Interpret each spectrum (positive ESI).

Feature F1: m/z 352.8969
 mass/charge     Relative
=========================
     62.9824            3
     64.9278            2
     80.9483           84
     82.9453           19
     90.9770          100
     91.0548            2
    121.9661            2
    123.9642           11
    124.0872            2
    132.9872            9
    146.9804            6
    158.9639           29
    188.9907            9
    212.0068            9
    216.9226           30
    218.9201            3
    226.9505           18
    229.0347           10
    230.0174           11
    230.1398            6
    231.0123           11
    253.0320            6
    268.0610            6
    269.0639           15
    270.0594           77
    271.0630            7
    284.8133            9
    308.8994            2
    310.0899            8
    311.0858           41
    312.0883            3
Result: Likely salt cluster ion: C4H4O8ClNa6+. (p = 0.90). RT 5.5 min.

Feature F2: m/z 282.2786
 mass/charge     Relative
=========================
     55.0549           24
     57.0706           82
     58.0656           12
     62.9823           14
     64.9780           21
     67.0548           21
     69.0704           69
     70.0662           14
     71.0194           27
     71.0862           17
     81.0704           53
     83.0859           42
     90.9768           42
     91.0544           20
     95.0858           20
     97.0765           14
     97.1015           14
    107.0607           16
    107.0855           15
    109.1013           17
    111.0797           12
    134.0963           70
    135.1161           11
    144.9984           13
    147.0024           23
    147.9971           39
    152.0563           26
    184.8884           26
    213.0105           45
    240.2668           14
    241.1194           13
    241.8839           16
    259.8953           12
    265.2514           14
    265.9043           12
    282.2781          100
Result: The ion is C18H36NO+. RT 5.6 min.

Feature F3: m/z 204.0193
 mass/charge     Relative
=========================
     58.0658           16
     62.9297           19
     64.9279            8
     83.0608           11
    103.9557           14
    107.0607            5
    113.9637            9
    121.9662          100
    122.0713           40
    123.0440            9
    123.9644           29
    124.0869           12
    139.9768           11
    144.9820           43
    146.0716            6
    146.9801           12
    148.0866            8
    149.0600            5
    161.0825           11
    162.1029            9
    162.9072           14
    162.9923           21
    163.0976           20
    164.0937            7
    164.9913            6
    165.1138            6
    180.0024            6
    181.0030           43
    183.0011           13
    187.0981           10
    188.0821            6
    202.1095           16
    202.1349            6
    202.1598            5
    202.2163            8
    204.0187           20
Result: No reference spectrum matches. No formula scored well. By mass alone: 83.0608 C4H7N2+. RT 5.6 min.

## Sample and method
Acquired on: Q Exactive Plus
Run type: pooled QC
Method: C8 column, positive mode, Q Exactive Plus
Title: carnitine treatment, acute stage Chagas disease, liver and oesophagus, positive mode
